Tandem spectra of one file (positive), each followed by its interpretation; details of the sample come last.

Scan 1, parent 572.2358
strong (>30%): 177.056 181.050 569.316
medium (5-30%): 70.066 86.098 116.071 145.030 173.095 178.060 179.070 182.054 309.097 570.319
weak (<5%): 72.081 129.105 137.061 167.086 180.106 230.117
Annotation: Small ions: 116.071 C5H10NO2+, 86.098 C5H12N+, 70.066 C4H8N+. Formula: undetermined. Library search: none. Observed at 225 s.

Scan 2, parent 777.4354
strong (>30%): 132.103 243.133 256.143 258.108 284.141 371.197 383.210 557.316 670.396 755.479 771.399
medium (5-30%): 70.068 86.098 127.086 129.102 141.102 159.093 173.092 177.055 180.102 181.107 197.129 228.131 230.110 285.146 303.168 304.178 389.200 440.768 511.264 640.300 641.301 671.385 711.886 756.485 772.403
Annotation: Formula: undetermined. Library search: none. Observed at 275 s.

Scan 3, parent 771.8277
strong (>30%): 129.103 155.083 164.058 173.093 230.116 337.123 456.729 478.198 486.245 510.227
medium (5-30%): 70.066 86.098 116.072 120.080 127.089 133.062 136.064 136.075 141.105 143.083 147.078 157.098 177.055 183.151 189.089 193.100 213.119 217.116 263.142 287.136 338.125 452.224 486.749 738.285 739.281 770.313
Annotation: Small ions: 116.072 C5H10NO2+, 86.098 C5H12N+, 70.066 C4H8N+. Possible markers: 70.066 (proline immonium). Formula: undetermined. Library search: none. Observed at 223 s.

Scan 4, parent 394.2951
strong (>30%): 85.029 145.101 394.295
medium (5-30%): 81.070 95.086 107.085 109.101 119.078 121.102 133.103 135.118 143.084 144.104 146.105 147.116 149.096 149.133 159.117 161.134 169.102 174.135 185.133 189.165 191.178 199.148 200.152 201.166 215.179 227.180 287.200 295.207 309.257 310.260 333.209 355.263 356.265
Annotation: Ion formula probably C23H40NO4+. Confidence 0.76. Observed at 365 s.
Peak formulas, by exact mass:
- 81.070 C6H9+
- 85.029 C4H5O2+
- 95.086 C7H11+
- 107.085 C8H11+
- 109.101 C8H13+
- 121.102 C9H13+
- 135.118 C10H15+
- 145.101 C11H13+
- 147.116 C11H15+
- 149.096 C10H13O+
- 149.133 C11H17+
- 159.117 C12H15+
- 161.134 C12H17+
- 169.102 C13H13+
- 185.133 C14H17+
- 189.165 C14H21+
- 199.148 C15H19+
- 201.166 C15H21+
- 215.179 C16H23+
- 295.207 C21H27O+ loss of C2H13NO3
- 394.295 C23H40NO4+ (precursor)

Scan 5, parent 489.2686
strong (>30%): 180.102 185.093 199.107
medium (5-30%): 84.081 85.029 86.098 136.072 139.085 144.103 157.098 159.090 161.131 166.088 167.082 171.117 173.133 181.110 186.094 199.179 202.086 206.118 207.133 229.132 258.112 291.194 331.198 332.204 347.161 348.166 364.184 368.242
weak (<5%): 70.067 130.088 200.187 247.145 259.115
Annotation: Ion formula probably C23H38N4NaO6+. This ion alone may not settle the call. Confidence 0.67. Observed at 242 s.
Peak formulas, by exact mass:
- 70.067 C4H8N+
- 84.081 C5H10N+
- 85.029 C4H5O2+
- 86.098 C5H12N+
- 139.085 C5H12N2NaO+
- 144.103 C7H14NO2+
- 157.098 C7H13N2O2+
- 159.090 C8H12N2Na+
- 166.088 C9H12NO2+
- 171.117 C13H15+
- 173.133 C13H17+
- 180.102 C10H14NO2+
- 181.110 C8H13N4O+
- 185.093 C8H13N2O3+
- 207.133 C8H19N2O4+
- 332.204 C14H31NNaO6+
- 364.184 C16H27N3NaO5+

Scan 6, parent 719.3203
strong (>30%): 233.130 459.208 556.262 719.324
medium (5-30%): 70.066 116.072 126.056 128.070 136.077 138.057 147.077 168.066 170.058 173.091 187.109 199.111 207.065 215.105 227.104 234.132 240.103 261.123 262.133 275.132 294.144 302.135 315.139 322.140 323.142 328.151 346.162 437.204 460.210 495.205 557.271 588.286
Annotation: Precursor loses C6H10O5 to 557.271. Small ions: 136.077 C8H10NO+, 116.072 C5H10NO2+, 70.066 C4H8N+. Possible markers: 136.077 (tyrosine immonium). Formula: undetermined. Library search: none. Observed at 180 s.

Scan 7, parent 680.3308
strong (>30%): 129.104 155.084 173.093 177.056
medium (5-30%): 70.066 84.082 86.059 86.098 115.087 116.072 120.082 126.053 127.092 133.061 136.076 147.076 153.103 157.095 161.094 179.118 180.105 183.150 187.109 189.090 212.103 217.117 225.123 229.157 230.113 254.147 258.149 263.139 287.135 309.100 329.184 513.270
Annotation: Small ions: 147.076 C5H11N2O3+, 129.104 C6H13N2O+, 120.082 C8H10N+, 116.072 C5H10NO2+, 115.087 C5H11N2O+, 86.098 C5H12N+, 86.059 C4H8NO+, 84.082 C5H10N+, 70.066 C4H8N+. Possible markers: 120.082 (phenylalanine immonium), 86.098 (leucine or isoleucine immonium), 70.066 (proline immonium). Formula: undetermined. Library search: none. Observed at 216 s.

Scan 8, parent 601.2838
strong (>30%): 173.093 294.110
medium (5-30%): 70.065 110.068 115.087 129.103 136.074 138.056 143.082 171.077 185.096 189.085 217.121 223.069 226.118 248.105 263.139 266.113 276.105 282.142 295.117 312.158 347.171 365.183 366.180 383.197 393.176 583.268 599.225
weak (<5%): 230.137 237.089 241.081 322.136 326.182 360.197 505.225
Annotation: Small ions: 115.087 C5H11N2O+, 70.065 C4H8N+. Formula: undetermined. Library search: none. Observed at 178 s.

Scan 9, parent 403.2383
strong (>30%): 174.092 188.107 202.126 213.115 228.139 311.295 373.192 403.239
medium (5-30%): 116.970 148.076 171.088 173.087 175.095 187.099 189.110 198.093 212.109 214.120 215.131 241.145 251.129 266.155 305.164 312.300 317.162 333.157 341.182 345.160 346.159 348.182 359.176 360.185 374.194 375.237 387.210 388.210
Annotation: Candidate ion formulas, none certain: C18H35N4O4S+ (74% of fragment height). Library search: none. Observed at 470 s.

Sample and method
Source: Acinonyx jubatus
Acquired on: maXis
Material: feces
Time: Pre-transition
Method: C18 positive ESI maXis
Health: unhealthy
Treatment: diet change to new meat diet
Dataset: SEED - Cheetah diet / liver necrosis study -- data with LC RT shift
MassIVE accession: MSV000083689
